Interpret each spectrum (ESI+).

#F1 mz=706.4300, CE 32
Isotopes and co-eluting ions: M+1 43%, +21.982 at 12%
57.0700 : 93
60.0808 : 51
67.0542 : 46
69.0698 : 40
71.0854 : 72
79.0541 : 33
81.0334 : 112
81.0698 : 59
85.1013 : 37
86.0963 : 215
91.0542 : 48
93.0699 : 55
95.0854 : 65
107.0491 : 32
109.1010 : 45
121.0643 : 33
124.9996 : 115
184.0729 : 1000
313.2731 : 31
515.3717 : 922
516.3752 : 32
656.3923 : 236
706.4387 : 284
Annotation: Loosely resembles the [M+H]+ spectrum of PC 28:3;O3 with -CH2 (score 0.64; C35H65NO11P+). Formula candidates: C35H65NO11P+, score 0.30. By mass alone: 95.0854 C7H11+, 93.0699 C7H9+, 86.0963 C5H12N+, 81.0698 C6H9+, 71.0854 C5H11+, 60.0808 C3H10N+, 57.0700 C4H9+. It comes off at 6.0 min.

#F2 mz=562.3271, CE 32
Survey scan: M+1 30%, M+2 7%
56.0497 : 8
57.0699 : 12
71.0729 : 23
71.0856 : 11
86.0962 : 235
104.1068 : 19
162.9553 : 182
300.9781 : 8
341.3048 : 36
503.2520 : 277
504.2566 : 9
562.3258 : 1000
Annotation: Probably LPC 18:0, C26H54NO7P, as [M+K]+. It comes off at 6.1 min.
Annotated peaks: 57.0699 C4H9+; 86.0962 C5H12N+; 104.1068 C5H14NO+; 162.9553 C2H5KO4P+; 341.3048 C21H41O3+; 503.2520 C23H45KO7P+ loss of C3H9N; 562.3258 C26H54KNO7P+ precursor

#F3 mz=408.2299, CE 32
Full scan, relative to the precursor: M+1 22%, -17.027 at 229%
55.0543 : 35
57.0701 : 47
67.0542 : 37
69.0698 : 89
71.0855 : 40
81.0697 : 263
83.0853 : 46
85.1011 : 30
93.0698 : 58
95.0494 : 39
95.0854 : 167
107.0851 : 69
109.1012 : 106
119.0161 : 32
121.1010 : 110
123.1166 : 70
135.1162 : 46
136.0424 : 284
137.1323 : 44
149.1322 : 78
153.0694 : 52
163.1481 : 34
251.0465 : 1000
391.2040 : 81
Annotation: Ion C22H35NO4P+, likely [M+NH4]+ of C22H31O4P; structure open. It comes off at 6.0 min.
Candidates for C22H31O4P [M+NH4]+, with the chance of each: Isodecyl diphenyl phosphate, CC(C)CCCCCCCOP(=O)(Oc1ccccc1)Oc1ccccc1 (10%); other (90%)
Annotated peaks: 57.0701 C4H9+; 69.0698 C5H9+; 81.0697 C6H9+; 83.0853 C6H11+; 93.0698 C7H9+; 95.0854 C7H11+; 107.0851 C8H11+; 109.1012 C8H13+; 135.1162 C10H15+; 137.1323 C10H17+; 149.1322 C11H17+; 153.0694 C12H9+; 251.0465 C12H12O4P+ loss of C10H23N; 391.2040 C22H32O4P+ loss of NH3

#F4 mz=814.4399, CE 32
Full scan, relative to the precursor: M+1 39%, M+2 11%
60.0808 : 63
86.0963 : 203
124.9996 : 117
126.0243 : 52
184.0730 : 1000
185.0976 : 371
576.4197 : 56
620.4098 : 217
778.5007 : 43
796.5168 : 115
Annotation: By mass alone: 86.0963 C5H12N+, 60.0808 C3H10N+. It comes off at 6.0 min.

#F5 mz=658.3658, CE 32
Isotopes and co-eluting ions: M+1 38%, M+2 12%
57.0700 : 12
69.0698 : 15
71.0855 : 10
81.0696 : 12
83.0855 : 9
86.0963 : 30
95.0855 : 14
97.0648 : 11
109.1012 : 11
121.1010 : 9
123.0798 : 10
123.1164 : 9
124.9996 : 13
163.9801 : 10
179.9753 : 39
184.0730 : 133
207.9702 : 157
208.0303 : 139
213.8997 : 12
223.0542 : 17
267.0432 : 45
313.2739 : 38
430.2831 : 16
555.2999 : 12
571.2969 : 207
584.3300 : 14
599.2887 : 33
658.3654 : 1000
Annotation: Precursor loses C3H9N to 599.2887. By mass alone: 109.1012 C8H13+, 95.0855 C7H11+, 86.0963 C5H12N+, 81.0696 C6H9+, 71.0855 C5H11+, 69.0698 C5H9+, 57.0700 C4H9+. It comes off at 6.0 min.

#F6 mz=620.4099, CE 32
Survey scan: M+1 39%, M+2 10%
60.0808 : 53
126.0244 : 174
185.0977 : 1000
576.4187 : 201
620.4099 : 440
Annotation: Precursor loses CO2 to 576.4187. By mass alone: 60.0808 C3H10N+. It comes off at 6.0 min.

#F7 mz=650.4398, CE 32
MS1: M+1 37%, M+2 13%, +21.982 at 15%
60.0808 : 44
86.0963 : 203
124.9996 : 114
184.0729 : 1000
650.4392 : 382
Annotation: Probably PC 25:1;O, C33H65NO9P, as [M]+. It comes off at 6.1 min.
Annotated peaks: 60.0808 C3H10N+; 86.0963 C5H12N+; 124.9996 C2H6O4P+; 184.0729 C5H15NO4P+; 650.4392 C33H65NO9P+ precursor

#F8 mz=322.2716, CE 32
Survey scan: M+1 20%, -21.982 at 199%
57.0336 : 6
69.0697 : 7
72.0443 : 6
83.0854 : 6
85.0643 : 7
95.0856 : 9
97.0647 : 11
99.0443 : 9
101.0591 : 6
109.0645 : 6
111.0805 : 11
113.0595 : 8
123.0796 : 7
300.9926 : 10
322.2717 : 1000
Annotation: [M+Na]+ of C18H37NO2; probably Palmitoylethanolamide, CCCCCCCCCCCCCCCC(=O)NCCO or a near isomer. Another ion of the same compound would help confirm this. It comes off at 6.1 min.
Annotated peaks: 57.0336 C3H5O+; 69.0697 C5H9+; 72.0443 C3H6NO+; 83.0854 C6H11+; 85.0643 C5H9O+; 95.0856 C7H11+; 97.0647 C6H9O+; 99.0443 C5H7O2+; 101.0591 C5H9O2+; 109.0645 C7H9O+; 111.0805 C7H11O+; 113.0595 C6H9O2+; 322.2717 C18H37NNaO2+ precursor

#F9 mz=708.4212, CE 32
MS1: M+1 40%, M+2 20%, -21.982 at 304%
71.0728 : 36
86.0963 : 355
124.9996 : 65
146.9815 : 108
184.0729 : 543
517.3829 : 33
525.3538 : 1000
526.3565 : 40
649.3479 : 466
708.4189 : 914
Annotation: Ion formula probably C36H64NNaO9P+. It comes off at 6.1 min.
Candidates for C36H64NO9P [M+Na]+, with the chance of each: CCCCCCCCCCCCCCCC(=O)OCC(COP(=O)([O-])OCC[N+](C)(C)C)OC(=O)CCCCCOc1ccccc1 (in silico) (13%); other (87%)
Annotated peaks: 86.0963 C5H12N+; 146.9815 C2H5NaO4P+; 649.3479 C33H55NaO9P+ loss of C3H9N; 708.4189 C36H64NNaO9P+ precursor

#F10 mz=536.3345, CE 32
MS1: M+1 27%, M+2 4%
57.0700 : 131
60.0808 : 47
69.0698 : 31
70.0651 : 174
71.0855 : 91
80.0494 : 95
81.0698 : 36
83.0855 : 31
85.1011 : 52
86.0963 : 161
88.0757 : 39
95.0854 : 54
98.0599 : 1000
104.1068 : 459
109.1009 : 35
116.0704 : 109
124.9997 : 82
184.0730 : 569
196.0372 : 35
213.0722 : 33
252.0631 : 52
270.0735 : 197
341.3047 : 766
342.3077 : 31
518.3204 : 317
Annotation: Formula candidates: C26H51NO8P+, score 0.58; C28H46N3O7+, score 0.34. The first would be C26H50NO8P as [M+H]+. Assuming C26H51NO8P+: peaks explained: 518.3204 C26H49NO7P+, 341.3047 C21H41O3+, 270.0735 C8H17NO7P+, 252.0631 C8H15NO6P+, 184.0730 C5H15NO4P+, 124.9997 C2H6O4P+, 116.0704 C5H10NO2+, 104.1068 C5H14NO+, 98.0599 C5H8NO+, 95.0854 C7H11+, 86.0963 C5H12N+, 85.1011 C6H13+, 80.0494 C5H6N+, 71.0855 C5H11+, 70.0651 C4H8N+, 60.0808 C3H10N+, 57.0700 C4H9+. Precursor loses H2O to 518.3204. It comes off at 6.0 min.

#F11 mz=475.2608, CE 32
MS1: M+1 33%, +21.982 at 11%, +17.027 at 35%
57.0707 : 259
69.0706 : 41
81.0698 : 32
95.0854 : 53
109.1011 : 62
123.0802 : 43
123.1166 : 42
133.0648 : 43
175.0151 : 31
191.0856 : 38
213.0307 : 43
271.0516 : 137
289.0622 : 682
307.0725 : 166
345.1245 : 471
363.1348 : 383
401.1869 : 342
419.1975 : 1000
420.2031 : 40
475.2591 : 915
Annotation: Formula candidates: C27H40O5P+, score 0.28. Precursor loses C4H8 to 419.1975. By mass alone: 109.1011 C8H13+, 95.0854 C7H11+, 57.0707 C4H9+. It comes off at 6.0 min.

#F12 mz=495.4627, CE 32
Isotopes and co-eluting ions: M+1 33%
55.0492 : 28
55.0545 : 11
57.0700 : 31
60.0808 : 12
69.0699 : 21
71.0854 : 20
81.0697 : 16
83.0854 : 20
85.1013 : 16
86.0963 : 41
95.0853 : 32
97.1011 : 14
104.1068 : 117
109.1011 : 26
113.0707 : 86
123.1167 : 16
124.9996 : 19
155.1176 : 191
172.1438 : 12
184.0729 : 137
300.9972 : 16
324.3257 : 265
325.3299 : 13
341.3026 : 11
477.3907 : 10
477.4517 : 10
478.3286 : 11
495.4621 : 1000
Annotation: By mass alone: 113.0707 C5H9N2O+, 109.1011 C8H13+, 104.1068 C5H14NO+, 97.1011 C7H13+, 95.0853 C7H11+, 86.0963 C5H12N+, 85.1013 C6H13+, 83.0854 C6H11+, 81.0697 C6H9+, 71.0854 C5H11+, 69.0699 C5H9+, 57.0700 C4H9+. Commonly read as 104.1068 (choline), though other structures fit. It comes off at 6.0 min.

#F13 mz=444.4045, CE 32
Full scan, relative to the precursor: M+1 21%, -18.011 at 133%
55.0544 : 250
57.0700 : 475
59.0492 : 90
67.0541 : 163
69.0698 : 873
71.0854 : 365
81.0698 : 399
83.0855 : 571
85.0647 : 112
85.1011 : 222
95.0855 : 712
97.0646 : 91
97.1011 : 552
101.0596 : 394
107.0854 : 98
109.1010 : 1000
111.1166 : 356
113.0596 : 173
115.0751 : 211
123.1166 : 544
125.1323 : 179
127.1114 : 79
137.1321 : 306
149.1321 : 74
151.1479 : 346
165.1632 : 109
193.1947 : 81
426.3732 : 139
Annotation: Ion C26H54NO4+, likely [M+NH4]+ of C26H50O4; structure open. It comes off at 6.1 min.
Annotated peaks: 55.0544 C4H7+; 57.0700 C4H9+; 59.0492 C3H7O+; 67.0541 C5H7+; 69.0698 C5H9+; 71.0854 C5H11+; 81.0698 C6H9+; 83.0855 C6H11+; 85.0647 C5H9O+; 85.1011 C6H13+; 95.0855 C7H11+; 97.0646 C6H9O+; 97.1011 C7H13+; 101.0596 C5H9O2+; 107.0854 C8H11+; 109.1010 C8H13+; 111.1166 C8H15+; 113.0596 C6H9O2+; 115.0751 C6H11O2+; 125.1323 C9H17+; 127.1114 C8H15O+; 137.1321 C10H17+; 149.1321 C11H17+; 151.1479 C11H19+; 165.1632 C12H21+; 193.1947 C14H25+

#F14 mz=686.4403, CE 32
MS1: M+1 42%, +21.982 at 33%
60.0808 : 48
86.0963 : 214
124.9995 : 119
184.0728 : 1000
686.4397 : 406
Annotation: Ion formula probably C36H65NO9P+. Class: Glycerophospholipids. It comes off at 6.1 min.
Annotated peaks: 60.0808 C3H10N+; 86.0963 C5H12N+; 124.9995 C2H6O4P+; 184.0728 C5H15NO4P+; 686.4397 C36H65NO9P+ precursor

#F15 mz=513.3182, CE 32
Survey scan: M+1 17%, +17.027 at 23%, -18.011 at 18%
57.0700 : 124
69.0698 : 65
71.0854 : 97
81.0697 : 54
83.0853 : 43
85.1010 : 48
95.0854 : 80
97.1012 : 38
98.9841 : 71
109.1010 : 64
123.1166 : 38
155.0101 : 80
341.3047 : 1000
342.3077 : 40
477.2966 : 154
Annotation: Probably LPG 18:0, C24H49O9P, as [M+H]+. It comes off at 6.0 min.
Annotated peaks: 57.0700 C4H9+; 69.0698 C5H9+; 71.0854 C5H11+; 81.0697 C6H9+; 83.0853 C6H11+; 85.1010 C6H13+; 95.0854 C7H11+; 98.9841 H4O4P+; 109.1010 C8H13+; 155.0101 C3H8O5P+; 341.3047 C21H41O3+ loss of C3H9O6P; 477.2966 C24H46O7P+ loss of 2 H2O

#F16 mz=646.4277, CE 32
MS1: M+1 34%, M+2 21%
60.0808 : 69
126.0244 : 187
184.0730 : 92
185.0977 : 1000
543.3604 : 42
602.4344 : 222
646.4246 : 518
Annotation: Precursor loses CO2 to 602.4344. By mass alone: 60.0808 C3H10N+. It comes off at 6.1 min.

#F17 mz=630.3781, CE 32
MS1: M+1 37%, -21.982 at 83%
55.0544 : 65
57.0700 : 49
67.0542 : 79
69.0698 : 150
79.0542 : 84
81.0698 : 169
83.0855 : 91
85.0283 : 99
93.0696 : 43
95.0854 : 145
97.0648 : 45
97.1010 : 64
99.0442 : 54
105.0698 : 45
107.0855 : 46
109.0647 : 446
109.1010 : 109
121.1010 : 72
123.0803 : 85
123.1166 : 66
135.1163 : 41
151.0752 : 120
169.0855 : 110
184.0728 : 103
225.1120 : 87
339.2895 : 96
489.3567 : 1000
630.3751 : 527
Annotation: Ion formula probably C30H58NNaO9P+. Another ion of the same compound would help confirm this. It comes off at 6.0 min.
Annotated peaks: 55.0544 C4H7+; 57.0700 C4H9+; 67.0542 C5H7+; 69.0698 C5H9+; 79.0542 C6H7+; 81.0698 C6H9+; 83.0855 C6H11+; 85.0283 C4H5O2+; 93.0696 C7H9+; 95.0854 C7H11+; 97.0648 C6H9O+; 97.1010 C7H13+; 99.0442 C5H7O2+; 105.0698 C8H9+; 107.0855 C8H11+; 109.0647 C7H9O+; 109.1010 C8H13+; 135.1163 C10H15+; 151.0752 C9H11O2+; 169.0855 C9H13O3+; 225.1120 C12H17O4+; 339.2895 C21H39O3+; 630.3751 C30H58NNaO9P+ precursor

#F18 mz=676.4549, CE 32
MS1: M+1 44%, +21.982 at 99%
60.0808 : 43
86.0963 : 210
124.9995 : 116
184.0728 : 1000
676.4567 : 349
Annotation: Ion formula probably C35H67NO9P+. It comes off at 6.1 min.
Annotated peaks: 60.0808 C3H10N+; 86.0963 C5H12N+; 124.9995 C2H6O4P+; 184.0728 C5H15NO4P+; 676.4567 C35H67NO9P+ precursor

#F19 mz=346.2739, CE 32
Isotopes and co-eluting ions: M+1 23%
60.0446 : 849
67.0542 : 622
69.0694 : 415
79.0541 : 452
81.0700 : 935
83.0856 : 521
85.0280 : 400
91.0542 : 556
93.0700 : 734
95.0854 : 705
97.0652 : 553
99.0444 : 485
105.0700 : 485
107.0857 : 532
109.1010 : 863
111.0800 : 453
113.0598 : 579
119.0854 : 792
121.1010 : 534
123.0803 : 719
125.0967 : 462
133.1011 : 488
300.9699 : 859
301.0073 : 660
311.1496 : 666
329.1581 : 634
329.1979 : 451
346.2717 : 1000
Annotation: Ion formula probably C22H36NO2+. It comes off at 6.1 min.
Annotated peaks: 60.0446 C2H6NO+; 67.0542 C5H7+; 69.0694 C5H9+; 79.0541 C6H7+; 81.0700 C6H9+; 83.0856 C6H11+; 85.0280 C4H5O2+; 91.0542 C7H7+; 93.0700 C7H9+; 95.0854 C7H11+; 97.0652 C6H9O+; 99.0444 C5H7O2+; 105.0700 C8H9+; 107.0857 C8H11+; 109.1010 C8H13+; 111.0800 C7H11O+; 113.0598 C6H9O2+; 119.0854 C9H11+; 125.0967 C8H13O+; 133.1011 C10H13+; 346.2717 C22H36NO2+ precursor

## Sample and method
Organism: Mus musculus
Instrument: Thermo Q Exactive HF hybrid Orbitrap
This injection: material: liver; medium: standard chow diet
Study: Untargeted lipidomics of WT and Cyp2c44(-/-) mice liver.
